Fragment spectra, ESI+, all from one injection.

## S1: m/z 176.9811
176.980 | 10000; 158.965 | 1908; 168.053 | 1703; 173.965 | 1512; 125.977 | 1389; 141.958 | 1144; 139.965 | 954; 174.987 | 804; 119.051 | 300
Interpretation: Tentative composition C6H2NaO5+. This ion alone may not settle the call. Observed at 260 s.

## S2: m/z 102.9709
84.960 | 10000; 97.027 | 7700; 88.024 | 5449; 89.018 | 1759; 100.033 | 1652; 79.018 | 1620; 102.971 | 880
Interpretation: Likely inorganic or metal-containing ion. This scan alone may not settle the call. Observed at 261 s.

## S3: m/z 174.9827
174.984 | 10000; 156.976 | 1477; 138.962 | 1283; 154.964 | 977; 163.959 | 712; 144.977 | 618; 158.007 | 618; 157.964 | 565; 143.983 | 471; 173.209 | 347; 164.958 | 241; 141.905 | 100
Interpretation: Likely inorganic or metal-containing ion. This scan alone may not settle the call. Observed at 264 s.

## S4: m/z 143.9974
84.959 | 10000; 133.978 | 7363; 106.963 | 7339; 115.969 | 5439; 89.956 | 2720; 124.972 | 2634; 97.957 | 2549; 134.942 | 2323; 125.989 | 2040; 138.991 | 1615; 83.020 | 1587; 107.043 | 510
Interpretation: Likely inorganic or metal-containing ion. Observed at 266 s.

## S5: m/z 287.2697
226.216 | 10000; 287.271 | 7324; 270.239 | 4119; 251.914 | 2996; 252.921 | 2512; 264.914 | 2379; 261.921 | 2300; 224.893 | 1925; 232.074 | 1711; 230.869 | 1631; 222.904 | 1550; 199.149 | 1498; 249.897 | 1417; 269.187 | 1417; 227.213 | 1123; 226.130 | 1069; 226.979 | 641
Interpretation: Tentative composition C16H35N2O2+. Observed at 273 s.

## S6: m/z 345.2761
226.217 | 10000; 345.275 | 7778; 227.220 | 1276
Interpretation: [M+H]+ of C18H36N2O4; probably CCCCCCCCCCCC(=O)NCCN(CCO)CC(=O)O or a near isomer. Class: Carboxylic acids and derivatives. Observed at 274 s.
Structure candidates for C18H36N2O4 [M+H]+, most likely first: CCCCCCCCCCCC(=O)NCCN(CCO)CC(=O)O, p=0.70 | not listed, p=0.30

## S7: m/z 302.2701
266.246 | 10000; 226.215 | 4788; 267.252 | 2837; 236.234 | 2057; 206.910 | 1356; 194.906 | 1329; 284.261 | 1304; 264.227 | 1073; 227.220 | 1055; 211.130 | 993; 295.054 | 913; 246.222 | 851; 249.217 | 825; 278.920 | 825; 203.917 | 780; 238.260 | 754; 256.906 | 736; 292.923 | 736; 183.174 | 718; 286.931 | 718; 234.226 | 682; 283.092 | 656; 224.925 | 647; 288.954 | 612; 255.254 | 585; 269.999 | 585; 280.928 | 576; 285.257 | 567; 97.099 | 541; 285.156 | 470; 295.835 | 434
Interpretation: Precursor loses H2O to 284.261. Ion C17H36NO3+, likely [M+H]+ of C17H35NO3; structure open. This scan alone may not settle the call. Observed at 274 s.

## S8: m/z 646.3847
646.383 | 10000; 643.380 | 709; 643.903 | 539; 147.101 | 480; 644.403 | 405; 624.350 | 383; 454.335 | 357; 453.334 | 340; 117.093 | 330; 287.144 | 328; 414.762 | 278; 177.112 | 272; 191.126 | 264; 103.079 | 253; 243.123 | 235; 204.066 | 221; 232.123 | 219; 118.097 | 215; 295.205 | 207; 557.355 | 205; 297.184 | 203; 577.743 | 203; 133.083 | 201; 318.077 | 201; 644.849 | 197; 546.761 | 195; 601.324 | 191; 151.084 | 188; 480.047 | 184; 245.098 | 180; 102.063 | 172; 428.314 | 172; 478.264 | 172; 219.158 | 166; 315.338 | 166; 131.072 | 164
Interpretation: Precursor loses C2H7N to 601.324. Observed at 274 s.

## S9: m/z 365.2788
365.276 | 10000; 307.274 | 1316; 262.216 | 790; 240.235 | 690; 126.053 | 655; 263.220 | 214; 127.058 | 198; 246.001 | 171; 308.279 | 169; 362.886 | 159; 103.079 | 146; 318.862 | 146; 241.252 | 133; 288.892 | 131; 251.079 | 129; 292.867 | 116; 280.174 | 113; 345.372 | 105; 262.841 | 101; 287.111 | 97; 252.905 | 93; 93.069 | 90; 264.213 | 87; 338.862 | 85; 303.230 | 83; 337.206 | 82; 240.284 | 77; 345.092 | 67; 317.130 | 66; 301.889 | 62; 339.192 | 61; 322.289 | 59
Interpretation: [M+Na]+ of C19H38N2O3; probably Lauramidopropyl betaine, CCCCCCCCCCCC(=O)NCCC[N+](C)(C)CC(=O)[O-] or a near isomer. Class: Carboxylic acids and derivatives. Observed at 278 s.
Structure candidates for C19H38N2O3 [M+Na]+, most likely first: Lauramidopropyl betaine, CCCCCCCCCCCC(=O)NCCC[N+](C)(C)CC(=O)[O-], p=0.86 | not listed, p=0.14

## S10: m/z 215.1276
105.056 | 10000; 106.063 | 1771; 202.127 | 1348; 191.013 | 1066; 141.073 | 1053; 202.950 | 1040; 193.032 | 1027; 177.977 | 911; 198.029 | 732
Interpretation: Tentative formulas, best first: C11H19O4+, score 0.12. Observed at 281 s.

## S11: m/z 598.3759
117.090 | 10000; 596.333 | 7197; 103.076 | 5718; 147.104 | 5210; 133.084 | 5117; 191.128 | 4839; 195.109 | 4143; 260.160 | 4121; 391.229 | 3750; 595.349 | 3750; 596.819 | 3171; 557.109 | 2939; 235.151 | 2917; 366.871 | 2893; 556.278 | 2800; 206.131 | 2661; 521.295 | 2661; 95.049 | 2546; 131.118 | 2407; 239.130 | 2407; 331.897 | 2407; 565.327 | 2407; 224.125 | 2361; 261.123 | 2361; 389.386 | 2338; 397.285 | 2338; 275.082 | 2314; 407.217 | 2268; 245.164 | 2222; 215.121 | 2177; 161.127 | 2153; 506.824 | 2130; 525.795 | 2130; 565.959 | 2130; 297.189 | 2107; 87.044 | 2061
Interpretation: No annotation. Observed at 284 s.

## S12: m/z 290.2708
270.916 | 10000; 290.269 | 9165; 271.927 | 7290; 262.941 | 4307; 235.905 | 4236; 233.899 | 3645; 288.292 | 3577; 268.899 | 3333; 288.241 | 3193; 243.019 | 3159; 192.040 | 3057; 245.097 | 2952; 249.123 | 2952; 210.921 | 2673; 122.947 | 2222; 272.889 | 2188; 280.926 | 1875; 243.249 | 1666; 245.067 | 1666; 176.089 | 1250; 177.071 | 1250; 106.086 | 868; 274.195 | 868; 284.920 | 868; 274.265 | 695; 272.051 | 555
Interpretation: Tentative composition C16H36NO3+. This scan alone may not settle the call. Much of the strong signal is not assigned to this ion. Observed at 286 s.

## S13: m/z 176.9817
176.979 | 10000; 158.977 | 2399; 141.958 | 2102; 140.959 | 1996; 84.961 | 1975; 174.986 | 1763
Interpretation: Likely inorganic or metal-containing ion. Observed at 288 s.

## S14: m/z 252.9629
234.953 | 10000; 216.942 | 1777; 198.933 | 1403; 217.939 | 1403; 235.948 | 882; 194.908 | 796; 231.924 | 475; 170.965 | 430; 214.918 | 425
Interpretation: Likely inorganic or metal-containing ion. Observed at 290 s.

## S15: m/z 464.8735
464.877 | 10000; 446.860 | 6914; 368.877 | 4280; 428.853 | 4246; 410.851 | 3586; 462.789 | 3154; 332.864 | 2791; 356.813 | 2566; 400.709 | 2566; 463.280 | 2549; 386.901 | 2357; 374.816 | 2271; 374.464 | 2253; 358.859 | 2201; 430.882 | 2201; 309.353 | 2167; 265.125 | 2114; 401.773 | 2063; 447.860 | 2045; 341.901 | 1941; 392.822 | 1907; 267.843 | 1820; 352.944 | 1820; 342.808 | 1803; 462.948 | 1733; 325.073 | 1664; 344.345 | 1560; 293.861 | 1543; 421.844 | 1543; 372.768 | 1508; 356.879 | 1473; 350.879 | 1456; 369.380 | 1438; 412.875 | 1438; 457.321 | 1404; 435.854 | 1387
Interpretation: Precursor loses H2O to 446.860, H2S to 430.882, 2 H2O to 428.853. Observed at 299 s.

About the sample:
Organism: Homo sapiens
MS platform: maXis
Study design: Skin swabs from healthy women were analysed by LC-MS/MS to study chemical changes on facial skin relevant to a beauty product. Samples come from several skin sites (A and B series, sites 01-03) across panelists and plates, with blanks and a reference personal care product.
Sample: method: C18 reverse phase, ESI positive, maXis; extract: ethanol-water 1:1; material: facial skin swab; clinical group: healthy
Data set: Shiseido skin samples
Accession: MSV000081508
